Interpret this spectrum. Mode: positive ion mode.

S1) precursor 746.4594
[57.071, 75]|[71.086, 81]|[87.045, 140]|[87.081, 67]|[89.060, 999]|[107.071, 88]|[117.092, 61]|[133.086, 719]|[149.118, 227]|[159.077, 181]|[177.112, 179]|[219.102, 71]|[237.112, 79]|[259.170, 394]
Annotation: By mass alone: 159.077 C6H11N2O3+, 149.118 C7H17O3+, 133.086 C6H13O3+, 117.092 C6H13O2+, 107.071 C4H11O3+, 89.060 C4H9O2+, 87.045 C4H7O2+, 71.086 C5H11+. Possible markers: 133.086 (polyethylene glycol unit), 89.060 (polyethylene glycol unit). Ranked ion formulas (unconfirmed): C40H64N3O10+ (78% of fragment height). The spectrum may be mixed. RT = 184 s Collision energy 27.5.

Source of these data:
Organism or sample type: Homo sapiens
Acquired on: Thermo Q Exactive Orbitrap
This injection: clinical group: healthy; extract: acetonitrile phase (polar lipids); material: adipose tissue; sample source: Gluteal WAT; chromatography: Reversed phase; Thermo Accucore C18 (150 x 2.1mm,2.6um)
Project: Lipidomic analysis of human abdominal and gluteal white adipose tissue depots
